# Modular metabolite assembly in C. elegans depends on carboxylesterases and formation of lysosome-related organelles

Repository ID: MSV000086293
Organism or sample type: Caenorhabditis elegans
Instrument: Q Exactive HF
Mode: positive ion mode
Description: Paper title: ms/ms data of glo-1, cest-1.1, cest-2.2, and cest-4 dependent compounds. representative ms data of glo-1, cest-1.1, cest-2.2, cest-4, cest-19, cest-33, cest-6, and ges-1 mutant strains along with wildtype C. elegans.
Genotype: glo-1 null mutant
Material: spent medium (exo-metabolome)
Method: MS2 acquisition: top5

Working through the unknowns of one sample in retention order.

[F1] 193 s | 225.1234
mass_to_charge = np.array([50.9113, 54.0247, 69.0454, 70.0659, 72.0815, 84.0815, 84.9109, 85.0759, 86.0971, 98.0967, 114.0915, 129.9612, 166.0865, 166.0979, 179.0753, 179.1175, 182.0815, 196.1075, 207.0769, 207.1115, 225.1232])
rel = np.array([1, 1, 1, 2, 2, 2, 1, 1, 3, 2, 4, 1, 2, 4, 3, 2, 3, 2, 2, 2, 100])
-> Ion C11H17N2O3+, likely [M+H]+ of C11H16N2O3; structure open. (p = 0.85).
Peak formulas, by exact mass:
225.1232 C11H17N2O3+ (precursor)
182.0815 C9H12NO3+ (C2H5N lost)
166.0865 C9H12NO2+ (C2H5NO lost)
114.0915 C6H12NO+
98.0967 C6H12N+
86.0971 C5H12N+
85.0759 C4H9N2+
84.0815 C5H10N+
72.0815 C4H10N+
70.0659 C4H8N+
69.0454 C3H5N2+

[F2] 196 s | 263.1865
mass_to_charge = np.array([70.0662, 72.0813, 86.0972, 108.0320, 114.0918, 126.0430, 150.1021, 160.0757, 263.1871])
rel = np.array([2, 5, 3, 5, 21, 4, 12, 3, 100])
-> Small ions: 114.0918 C6H12NO+, 86.0972 C5H12N+, 72.0813 C4H10N+.

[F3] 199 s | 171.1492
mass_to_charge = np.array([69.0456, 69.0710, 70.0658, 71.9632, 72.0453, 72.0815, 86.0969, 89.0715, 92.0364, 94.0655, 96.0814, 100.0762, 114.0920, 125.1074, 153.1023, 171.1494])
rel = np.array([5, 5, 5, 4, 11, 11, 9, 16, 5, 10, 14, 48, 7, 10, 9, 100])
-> Ion C9H19N2O+, likely [M+H]+ of C9H18N2O; structure open. (p = 0.70).
Chance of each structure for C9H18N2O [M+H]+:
6-amino-N-cyclopropylhexanamide, NCCCCCC(=O)NC1CC1 0.16
N-(4-aminobutyl)-3-methylbut-2-enamide, CC(C)=CC(=O)NCCCCN 0.06
other 0.78
Peak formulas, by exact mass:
171.1494 C9H19N2O+ (precursor)
125.1074 C7H13N2+ (C2H6O lost)
114.0920 C6H12NO+ (C3H7N lost)
100.0762 C5H10NO+ (C4H9N lost)
96.0814 C6H10N+ (C3H9NO lost)
94.0655 C6H8N+ (C3H11NO lost)
89.0715 C3H9N2O+ (C6H10 lost)
86.0969 C5H12N+ (C4H7NO lost)
72.0815 C4H10N+ (C5H9NO lost)
72.0453 C3H6NO+ (C6H13N lost)
70.0658 C4H8N+
69.0710 C5H9+
69.0456 C3H5N2+

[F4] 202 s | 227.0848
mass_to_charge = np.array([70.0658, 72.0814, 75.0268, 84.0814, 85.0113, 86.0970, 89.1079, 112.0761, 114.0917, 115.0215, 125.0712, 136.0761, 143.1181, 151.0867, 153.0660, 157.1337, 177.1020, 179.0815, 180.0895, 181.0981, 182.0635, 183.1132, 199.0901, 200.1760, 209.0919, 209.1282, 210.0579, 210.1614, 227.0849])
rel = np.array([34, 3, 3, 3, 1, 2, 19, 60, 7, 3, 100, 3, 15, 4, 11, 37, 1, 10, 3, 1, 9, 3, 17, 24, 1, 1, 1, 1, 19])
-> Tentative composition C10H15N2O2S+. (p = 0.68).
Peak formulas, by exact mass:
227.0849 C10H15N2O2S+ (precursor)
199.0901 C9H15N2OS+ (CO lost)
182.0635 C9H12NOS+ (CH3NO lost)
179.0815 C9H11N2O2+ (CH4S lost)
153.0660 C7H9N2O2+ (C3H6S lost)
125.0712 C6H9N2O+
114.0917 C6H12NO+
112.0761 C6H10NO+
70.0658 C4H8N+

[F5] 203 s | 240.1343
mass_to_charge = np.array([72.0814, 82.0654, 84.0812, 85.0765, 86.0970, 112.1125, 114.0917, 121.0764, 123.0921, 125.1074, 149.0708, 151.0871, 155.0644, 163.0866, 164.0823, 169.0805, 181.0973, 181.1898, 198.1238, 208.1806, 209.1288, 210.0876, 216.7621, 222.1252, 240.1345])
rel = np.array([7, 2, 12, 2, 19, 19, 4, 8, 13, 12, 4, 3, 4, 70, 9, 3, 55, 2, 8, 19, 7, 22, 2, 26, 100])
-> Tentative composition C11H18N3O3+. (p = 0.89).
Peak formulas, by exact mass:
240.1345 C11H18N3O3+ (precursor)
222.1252 C11H16N3O2+ (H2O lost)
210.0876 C9H12N3O3+ (C2H6 lost)
198.1238 C9H16N3O2+ (C2H2O lost)
181.0973 C9H13N2O2+ (C2H5NO lost)
164.0823 C8H10N3O+ (C3H8O2 lost)
163.0866 C9H11N2O+ (C2H7NO2 lost)
151.0871 C8H11N2O+ (C3H7NO2 lost)
149.0708 C8H9N2O+ (C3H9NO2 lost)
125.1074 C7H13N2+
123.0921 C7H11N2+
121.0764 C7H9N2+
114.0917 C6H12NO+
112.1125 C7H14N+
86.0970 C5H12N+
84.0812 C5H10N+
72.0814 C4H10N+

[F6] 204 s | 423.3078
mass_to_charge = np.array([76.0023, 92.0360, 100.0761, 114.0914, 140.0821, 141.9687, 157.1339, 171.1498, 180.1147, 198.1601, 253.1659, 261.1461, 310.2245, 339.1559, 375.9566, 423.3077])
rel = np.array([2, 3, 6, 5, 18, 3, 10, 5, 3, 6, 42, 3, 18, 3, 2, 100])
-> Small ions: 171.1498 C9H19N2O+, 157.1339 C8H17N2O+, 140.0821 C6H10N3O+, 114.0914 C6H12NO+, 100.0761 C5H10NO+.

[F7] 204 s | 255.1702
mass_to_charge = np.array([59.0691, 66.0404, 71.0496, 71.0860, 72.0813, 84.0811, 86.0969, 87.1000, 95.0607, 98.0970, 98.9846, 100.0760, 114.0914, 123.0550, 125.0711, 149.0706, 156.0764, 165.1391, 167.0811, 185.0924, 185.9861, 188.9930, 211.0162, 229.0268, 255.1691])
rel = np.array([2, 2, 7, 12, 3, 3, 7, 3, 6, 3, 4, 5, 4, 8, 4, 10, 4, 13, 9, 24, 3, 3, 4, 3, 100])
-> Small ions: 165.1391 C10H17N2+, 125.0711 C6H9N2O+, 114.0914 C6H12NO+, 100.0760 C5H10NO+, 98.0970 C6H12N+, 95.0607 C5H7N2+, 86.0969 C5H12N+, 84.0811 C5H10N+, 72.0813 C4H10N+, 71.0860 C5H11+, 71.0496 C4H7O+. Often a marker: 86.0969 (leucine or isoleucine immonium); isomers are possible. Formula candidates: C13H23N2O3+ (score 0.34, explains 63%).

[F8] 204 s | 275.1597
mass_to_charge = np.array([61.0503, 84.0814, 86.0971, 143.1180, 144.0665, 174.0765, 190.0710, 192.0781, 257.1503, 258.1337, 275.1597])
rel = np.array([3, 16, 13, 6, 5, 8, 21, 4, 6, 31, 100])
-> Tentative composition C12H23N2O5+. (p = 0.56).
Peak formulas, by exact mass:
275.1597 C12H23N2O5+ (precursor)
258.1337 C12H20NO5+ (NH3 lost)
257.1503 C12H21N2O4+ (H2O lost)
190.0710 C7H12NO5+ (C5H11N lost)
174.0765 C7H12NO4+
144.0665 C6H10NO3+
143.1180 C7H15N2O+
86.0971 C5H12N+
84.0814 C5H10N+
